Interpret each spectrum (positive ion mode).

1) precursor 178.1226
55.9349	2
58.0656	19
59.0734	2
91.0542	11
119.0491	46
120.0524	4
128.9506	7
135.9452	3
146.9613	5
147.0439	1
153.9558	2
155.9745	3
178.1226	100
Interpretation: [M]+ of C11H16NO; a weak lead is trimethyl(phenacyl)azanium, C[N+](C)(C)CC(=O)c1ccccc1 or something close to it. Estimated probability 0.51. Retention 0.1 min.
Chance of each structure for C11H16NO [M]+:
trimethyl(phenacyl)azanium, C[N+](C)(C)CC(=O)c1ccccc1: 0.44
other: 0.56
Annotated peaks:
58.0656: C3H8N+
91.0542: C7H7+ loss of C4H9NO
119.0491: C8H7O+ loss of C3H9N
178.1226: C11H16NO+ precursor

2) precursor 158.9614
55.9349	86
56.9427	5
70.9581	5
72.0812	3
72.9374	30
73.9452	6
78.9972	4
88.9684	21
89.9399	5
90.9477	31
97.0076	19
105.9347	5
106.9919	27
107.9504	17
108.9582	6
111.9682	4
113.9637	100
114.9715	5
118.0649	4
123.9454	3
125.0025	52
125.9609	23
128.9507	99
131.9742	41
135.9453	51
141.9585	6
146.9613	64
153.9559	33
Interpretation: Reads as inorganic or metal-containing ion. Estimated probability 0.80. Retention 0.1 min.

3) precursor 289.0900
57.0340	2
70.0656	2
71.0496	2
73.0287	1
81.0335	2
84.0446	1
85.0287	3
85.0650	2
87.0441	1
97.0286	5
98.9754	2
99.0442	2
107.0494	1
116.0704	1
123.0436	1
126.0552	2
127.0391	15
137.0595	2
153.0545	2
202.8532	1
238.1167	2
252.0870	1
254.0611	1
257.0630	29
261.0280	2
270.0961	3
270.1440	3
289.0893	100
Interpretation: Losses from the precursor: CH4O to 257.0630. Low-mass fragments fit 127.0391 C6H7O3+, 126.0552 C6H8NO2+, 99.0442 C5H7O2+, 97.0286 C5H5O2+, 85.0650 C5H9O+, 85.0287 C4H5O2+, 81.0335 C5H5O+, 71.0496 C4H7O+, 70.0656 C4H8N+, 57.0340 C3H5O+. Retention 0.5 min.

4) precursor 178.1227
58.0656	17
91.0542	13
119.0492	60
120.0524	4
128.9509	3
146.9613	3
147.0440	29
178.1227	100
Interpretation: Likely formula C11H16NO ([M]+, ion C11H16NO+). Estimated probability 0.71. Retention 0.5 min.
Chance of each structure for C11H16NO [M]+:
(2-formylphenyl)methyl-trimethylazanium, C[N+](C)(C)Cc1ccccc1C=O: 0.31
trimethyl(phenacyl)azanium, C[N+](C)(C)CC(=O)c1ccccc1: 0.18
(3-formylphenyl)methyl-trimethylazanium, C[N+](C)(C)Cc1cccc(C=O)c1: 0.11
other: 0.40
Annotated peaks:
58.0656: C3H8N+
91.0542: C7H7+ loss of C4H9NO
119.0492: C8H7O+ loss of C3H9N
178.1227: C11H16NO+ precursor

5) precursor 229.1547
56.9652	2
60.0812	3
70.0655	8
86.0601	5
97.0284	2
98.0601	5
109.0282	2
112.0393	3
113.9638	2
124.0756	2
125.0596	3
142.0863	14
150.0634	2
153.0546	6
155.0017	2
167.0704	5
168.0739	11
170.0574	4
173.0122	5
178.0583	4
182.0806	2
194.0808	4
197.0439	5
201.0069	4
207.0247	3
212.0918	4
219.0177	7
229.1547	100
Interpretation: Tentative composition C11H21N2O3+. Retention 0.5 min.

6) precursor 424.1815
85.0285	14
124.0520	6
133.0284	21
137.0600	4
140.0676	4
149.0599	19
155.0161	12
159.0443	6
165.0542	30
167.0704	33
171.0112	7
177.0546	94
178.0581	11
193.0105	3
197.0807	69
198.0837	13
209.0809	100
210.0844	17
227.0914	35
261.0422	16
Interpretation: Likely formula C17H26O11 ([M+NH4]+, ion C17H30NO11+). Estimated probability 0.98. Retention 0.6 min.
Chance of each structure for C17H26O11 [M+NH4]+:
COc1cc(C(O)C(O)CO)cc(OC)c1OC1OC(CO)C(O)C(O)C1O: 0.10
other: 0.90
Annotated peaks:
85.0285: C4H5O2+
133.0284: C8H5O2+
137.0600: C8H9O2+
149.0599: C9H9O2+
159.0443: C10H7O2+
165.0542: C9H9O3+
167.0704: C9H11O3+
177.0546: C10H9O3+
197.0807: C10H13O4+
209.0809: C11H13O4+
227.0914: C11H15O5+

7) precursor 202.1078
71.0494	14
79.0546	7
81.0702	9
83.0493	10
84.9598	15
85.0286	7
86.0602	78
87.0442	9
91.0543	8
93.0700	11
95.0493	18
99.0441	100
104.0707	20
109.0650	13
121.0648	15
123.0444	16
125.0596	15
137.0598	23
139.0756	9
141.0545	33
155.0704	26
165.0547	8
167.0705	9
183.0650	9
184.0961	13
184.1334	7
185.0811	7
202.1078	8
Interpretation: Likely 4-(4-oxopentanoylamino)butanoic acid, CC(=O)CCC(=O)NCCCC(=O)O (C9H15NO4, [M+H]+). Estimated probability 0.70. Retention 0.6 min.
Chance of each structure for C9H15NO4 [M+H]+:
4-(4-oxopentanoylamino)butanoic acid, CC(=O)CCC(=O)NCCCC(=O)O: 0.70
other: 0.30
Annotated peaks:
71.0494: C4H7O+ (piece *CCC(C)=O)
79.0546: C6H7+
81.0702: C6H9+
83.0493: C5H7O+
85.0286: C4H5O2+
86.0602: C4H8NO+
87.0442: C4H7O2+ (piece *CCCC(=O)O)
91.0543: C7H7+
93.0700: C7H9+
95.0493: C6H7O+
99.0441: C5H7O2+ (piece *C(=O)CCC(C)=O)
104.0707: C4H10NO2+ (piece *NCCCC(=O)O)
109.0650: C7H9O+ loss of C2H7NO3
121.0648: C8H9O+ loss of CH7NO3
123.0444: C7H7O2+ loss of C2H9NO2
125.0596: C7H9O2+ loss of C2H7NO2
137.0598: C8H9O2+ loss of CH7NO2
139.0756: C8H11O2+ loss of CH5NO2
141.0545: C7H9O3+ loss of C2H7NO
155.0704: C8H11O3+ loss of CH5NO
167.0705: C9H11O3+ loss of H2O + NH3
184.0961: C9H14NO3+ loss of H2O
185.0811: C9H13O4+ loss of NH3
202.1078: C9H16NO4+ precursor

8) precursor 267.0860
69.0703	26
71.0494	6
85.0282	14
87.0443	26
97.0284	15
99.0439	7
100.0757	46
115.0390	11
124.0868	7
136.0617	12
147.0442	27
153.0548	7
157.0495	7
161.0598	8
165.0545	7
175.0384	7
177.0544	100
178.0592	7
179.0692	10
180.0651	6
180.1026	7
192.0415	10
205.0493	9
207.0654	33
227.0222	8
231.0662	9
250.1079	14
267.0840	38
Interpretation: Tentative composition C13H15O6+. Estimated probability 0.85. Retention 0.6 min.
Annotated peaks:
69.0703: C5H9+
71.0494: C4H7O+
85.0282: C4H5O2+
87.0443: C4H7O2+
97.0284: C5H5O2+
99.0439: C5H7O2+
115.0390: C5H7O3+
147.0442: C9H7O2+
153.0548: C8H9O3+
157.0495: C7H9O4+
161.0598: C10H9O2+
165.0545: C9H9O3+
175.0384: C10H7O3+ loss of C3H8O3
177.0544: C10H9O3+ loss of C3H6O3
205.0493: C11H9O4+ loss of C2H6O2
207.0654: C11H11O4+ loss of C2H4O2
231.0662: C13H11O4+ loss of 2 H2O
267.0840: C13H15O6+ precursor

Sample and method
Source: Mus musculus
MS platform: Q Exactive
Study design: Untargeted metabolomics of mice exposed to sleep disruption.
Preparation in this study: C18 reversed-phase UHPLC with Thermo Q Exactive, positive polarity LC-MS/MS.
Strain: C57BL/6N
Treatment: sleep disruption (group not specified)
Method: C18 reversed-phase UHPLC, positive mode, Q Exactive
Data set: ONR MouseStudy
Tags: Sleep disruption
